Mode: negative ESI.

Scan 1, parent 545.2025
87.0087:100[C3H3O3-] 59.0138:91[C2H3O2-] 214.0634:70[C13H10O3-•] 173.0457:70[C7H9O5-] 191.0561:69[C7H11O6-] 229.0868:58[C14H13O3-] 371.1495:56 215.0709:51 93.0346:35[C6H5O-] 186.0685:34[C12H10O2-•] 187.0762:23[C12H11O2-] 201.0557:23[C12H9O3-] 201.0921:22[C13H13O2-] 545.2039:20[C28H33O11- (precursor)] 230.0944:19 200.0476:16[C12H8O3-•] 274.0840:16 311.1286:16 111.0451:15[C6H7O2-] 485.3130:15 71.0137:14[C3H3O2-] 155.0350:14[C7H7O4-]
Interpretation: Best ion formula, uncertain: C28H33O11-. Collision energy 27.5.

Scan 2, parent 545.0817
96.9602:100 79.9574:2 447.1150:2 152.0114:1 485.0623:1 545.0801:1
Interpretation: Likely inorganic or metal-containing ion. Collision energy 27.5.

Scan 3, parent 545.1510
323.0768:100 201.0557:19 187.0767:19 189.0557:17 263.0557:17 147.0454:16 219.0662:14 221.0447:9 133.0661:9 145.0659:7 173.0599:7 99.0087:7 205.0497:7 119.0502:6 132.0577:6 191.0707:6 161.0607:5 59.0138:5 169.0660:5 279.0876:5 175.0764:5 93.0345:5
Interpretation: C23H29O15-; most likely C21H26O13 as [M+CH3COO]-. No structure assigned. Collision energy 27.5.

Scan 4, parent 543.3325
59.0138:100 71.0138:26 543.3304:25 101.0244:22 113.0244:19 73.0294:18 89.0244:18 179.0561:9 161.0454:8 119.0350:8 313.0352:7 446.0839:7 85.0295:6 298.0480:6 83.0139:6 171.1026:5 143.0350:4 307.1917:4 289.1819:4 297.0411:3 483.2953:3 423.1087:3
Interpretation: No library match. Candidate ion formulas, none certain: C32H47O7- (score 0.86, explains 73%). If right, neutral C32H48O7, [M-H]-. If C32H47O7-: main product ions: 179.0561 C6H11O6-, 171.1026 C9H15O3-, 161.0454 C6H9O5-, 143.0350 C6H7O4-, 119.0350 C4H7O4-, 113.0244 C5H5O3-, 101.0244 C4H5O3-, 89.0244 C3H5O3-, 85.0295 C4H5O2-, 83.0139 C4H3O2-, 73.0294 C3H5O2-, 71.0138 C3H3O2-, 59.0138 C2H3O2-. Collision energy 27.5.

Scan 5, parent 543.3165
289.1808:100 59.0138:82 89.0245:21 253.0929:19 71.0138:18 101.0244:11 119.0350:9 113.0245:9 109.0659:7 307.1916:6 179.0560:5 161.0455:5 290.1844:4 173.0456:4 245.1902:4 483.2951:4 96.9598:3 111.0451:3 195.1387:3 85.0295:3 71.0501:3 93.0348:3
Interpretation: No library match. Formula: undetermined. Fragments with one fitting formula: 113.0245 C5H5O3-, 109.0659 C7H9O-, 101.0244 C4H5O3-, 89.0245 C3H5O3-, 71.0138 C3H3O2-, 59.0138 C2H3O2-. Collision energy 27.5.

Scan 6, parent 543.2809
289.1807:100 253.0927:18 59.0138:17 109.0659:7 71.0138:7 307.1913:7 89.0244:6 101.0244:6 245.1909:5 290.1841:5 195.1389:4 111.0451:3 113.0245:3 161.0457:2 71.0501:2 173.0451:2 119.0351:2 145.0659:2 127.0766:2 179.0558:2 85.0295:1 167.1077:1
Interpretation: C27H43O11-; most likely C27H44O11 as [M-H]-. No structure assigned. Collision energy 27.5.

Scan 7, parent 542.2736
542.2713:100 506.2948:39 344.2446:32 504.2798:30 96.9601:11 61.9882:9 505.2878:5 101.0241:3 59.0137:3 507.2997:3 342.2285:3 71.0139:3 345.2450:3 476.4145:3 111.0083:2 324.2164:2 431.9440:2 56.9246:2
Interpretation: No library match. Formula: undetermined. Fragments with one fitting formula: 71.0139 C3H3O2-, 59.0137 C2H3O2-. Collision energy 27.5.

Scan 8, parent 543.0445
96.9601:100[HO4S-] 79.9573:3
Interpretation: Best ion formula, uncertain: C21H19O15S-. Collision energy 27.5.

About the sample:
Study organism: Broussonetia papyrifera
Mass spectrometer: Q Exactive
Study: Reference metabolome of Broussonetia papyrifera, several tissues, redundant spectra removed
